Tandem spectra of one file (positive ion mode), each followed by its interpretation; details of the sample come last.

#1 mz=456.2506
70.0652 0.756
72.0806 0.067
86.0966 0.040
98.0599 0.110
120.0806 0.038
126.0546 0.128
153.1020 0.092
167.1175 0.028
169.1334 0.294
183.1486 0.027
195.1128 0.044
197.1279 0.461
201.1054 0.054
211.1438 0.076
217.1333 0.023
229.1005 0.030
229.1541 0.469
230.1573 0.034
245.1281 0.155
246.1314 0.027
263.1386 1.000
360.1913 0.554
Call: Fragments with one fitting formula: 72.0806 C4H10N+, 70.0652 C4H8N+. Possible markers: 70.0652 (proline immonium). Ranked ion formulas (unconfirmed): C22H38N3O5S+ (100% of fragment height). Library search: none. It comes off at 3.6 min.

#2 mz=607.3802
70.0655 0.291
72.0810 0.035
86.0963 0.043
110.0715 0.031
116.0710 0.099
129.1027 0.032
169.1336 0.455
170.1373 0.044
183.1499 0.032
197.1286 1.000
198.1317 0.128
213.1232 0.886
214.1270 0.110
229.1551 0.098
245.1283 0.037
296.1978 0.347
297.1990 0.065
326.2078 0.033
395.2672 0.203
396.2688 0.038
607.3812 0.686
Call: Tentatively CC(C)C(NC(=O)C1CCCN1)C(=O)NC(C(=O)NC(C(=O)N1CCCC1C(=O)N1CCCC1C(=O)O)C(C)C)C(C)C or a related isomer (C30H50N6O7, [M+H]+). Likely class: Polypeptides. It comes off at 3.7 min.
Ranked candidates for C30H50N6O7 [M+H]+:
- 60% CC(C)C(NC(=O)C1CCCN1)C(=O)NC(C(=O)NC(C(=O)N1CCCC1C(=O)N1CCCC1C(=O)O)C(C)C)C(C)C
- 40% something else
Peak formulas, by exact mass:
- 607.3812 = C30H51N6O7+ precursor
- 296.1978 = C15H26N3O3+
- 229.1551 = C11H21N2O3+
- 213.1232 = C10H17N2O3+
- 197.1286 = C10H17N2O2+
- 169.1336 = C9H17N2O+
- 116.0710 = C5H10NO2+
- 86.0963 = C5H12N+
- 70.0655 = C4H8N+

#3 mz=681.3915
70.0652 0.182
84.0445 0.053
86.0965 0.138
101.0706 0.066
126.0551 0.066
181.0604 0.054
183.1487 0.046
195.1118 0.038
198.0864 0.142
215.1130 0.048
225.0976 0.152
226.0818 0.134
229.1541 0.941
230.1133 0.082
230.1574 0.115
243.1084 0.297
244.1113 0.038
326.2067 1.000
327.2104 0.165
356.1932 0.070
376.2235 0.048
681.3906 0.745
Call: Fragments with one fitting formula: 101.0706 C4H9N2O+, 86.0965 C5H12N+, 84.0445 C4H6NO+, 70.0652 C4H8N+. Possible markers: 70.0652 (proline immonium). No confident formula. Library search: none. It comes off at 4.2 min.

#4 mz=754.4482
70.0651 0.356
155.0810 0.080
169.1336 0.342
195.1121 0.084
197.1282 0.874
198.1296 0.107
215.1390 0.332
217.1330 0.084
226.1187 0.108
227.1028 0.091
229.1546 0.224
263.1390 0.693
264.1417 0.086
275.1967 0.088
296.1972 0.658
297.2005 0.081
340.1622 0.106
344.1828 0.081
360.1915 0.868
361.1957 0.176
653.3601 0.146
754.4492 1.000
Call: C39H60N7O8+; most likely C39H59N7O8 as [M+H]+. No structure assigned. Likely class: Polypeptides. It comes off at 5.3 min.
Ranked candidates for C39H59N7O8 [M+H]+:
- 12% CC(C)C(N)C(=O)N1CCCC1C(=O)NC(C(=O)NC(C(=O)N1CCCC1C(=O)N1CCCC1C(=O)NC(Cc1ccccc1)C(=O)O)C(C)C)C(C)C (in silico)
- 88% something else
Peak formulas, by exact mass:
- 754.4492 = C39H60N7O8+ precursor
- 653.3601 = C38H47N5O5+•
- 340.1622 = C14H22N5O5+
- 296.1972 = C15H26N3O3+
- 263.1390 = C14H19N2O3+
- 229.1546 = C11H21N2O3+
- 226.1187 = C10H16N3O3+
- 217.1330 = C13H17N2O+
- 215.1390 = C10H19N2O3+
- 197.1282 = C10H17N2O2+
- 195.1121 = C10H15N2O2+
- 169.1336 = C9H17N2O+
- 155.0810 = C7H11N2O2+
- 70.0651 = C4H8N+

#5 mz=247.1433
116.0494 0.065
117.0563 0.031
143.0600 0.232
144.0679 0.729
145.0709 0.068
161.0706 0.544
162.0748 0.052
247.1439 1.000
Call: Ion formula probably C14H19N2O2+. It comes off at 5.3 min.
Peak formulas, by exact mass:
- 247.1439 = C14H19N2O2+ precursor
- 161.0706 = C9H9N2O+ (C5H10O lost)
- 144.0679 = C9H8N2+•
- 143.0600 = C9H7N2+
- 116.0494 = C8H6N+

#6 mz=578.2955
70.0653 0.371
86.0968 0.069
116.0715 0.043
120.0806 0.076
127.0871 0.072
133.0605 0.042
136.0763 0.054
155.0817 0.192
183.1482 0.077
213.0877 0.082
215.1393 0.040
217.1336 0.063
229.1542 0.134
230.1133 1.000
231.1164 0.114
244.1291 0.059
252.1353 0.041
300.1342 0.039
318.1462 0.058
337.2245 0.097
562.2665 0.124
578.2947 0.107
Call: Fragments with one fitting formula: 136.0763 C8H10NO+, 127.0871 C6H11N2O+, 120.0806 C8H10N+, 86.0968 C5H12N+, 70.0653 C4H8N+. Possible markers: 70.0653 (proline immonium). No confident formula. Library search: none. It comes off at 5.5 min.

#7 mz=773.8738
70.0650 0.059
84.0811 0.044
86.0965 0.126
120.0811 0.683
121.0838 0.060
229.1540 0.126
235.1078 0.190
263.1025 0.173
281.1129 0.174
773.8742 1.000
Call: Fragments with one fitting formula: 120.0811 C8H10N+, 86.0965 C5H12N+, 84.0811 C5H10N+, 70.0650 C4H8N+. Possible markers: 120.0811 (phenylalanine immonium), 86.0965 (leucine or isoleucine immonium). No confident formula. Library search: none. It comes off at 6.1 min.

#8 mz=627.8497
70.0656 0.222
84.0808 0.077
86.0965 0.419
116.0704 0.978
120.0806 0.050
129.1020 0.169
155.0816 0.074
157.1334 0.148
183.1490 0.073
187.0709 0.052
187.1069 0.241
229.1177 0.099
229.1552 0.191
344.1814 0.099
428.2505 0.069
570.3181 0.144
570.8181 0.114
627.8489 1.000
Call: Fragments with one fitting formula: 120.0806 C8H10N+, 116.0704 C5H10NO2+, 86.0965 C5H12N+, 84.0808 C5H10N+, 70.0656 C4H8N+. Possible markers: 86.0965 (leucine or isoleucine immonium), 70.0656 (proline immonium). No confident formula. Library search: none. It comes off at 6.2 min.

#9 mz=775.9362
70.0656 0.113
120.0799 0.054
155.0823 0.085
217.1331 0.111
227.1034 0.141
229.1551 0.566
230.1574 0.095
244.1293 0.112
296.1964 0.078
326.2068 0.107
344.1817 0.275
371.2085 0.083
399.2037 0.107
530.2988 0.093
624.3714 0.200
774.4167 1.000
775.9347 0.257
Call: Fragments with one fitting formula: 120.0799 C8H10N+, 70.0656 C4H8N+. No confident formula. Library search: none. It comes off at 6.6 min.

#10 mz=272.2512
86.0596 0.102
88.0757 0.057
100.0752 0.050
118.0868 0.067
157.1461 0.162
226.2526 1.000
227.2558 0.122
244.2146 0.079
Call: No confident formula. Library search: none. It comes off at 10.1 min.

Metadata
Organism or sample type: Burkholderia
MS platform: impact
Extract: solid-phase extraction
Time: 48 h
Medium: LB
Strain: Burkholderia cenocepacia K56-2
Title: Burkholderia trimethoprim LB
Keywords: Burkholderia, Trimethoprim
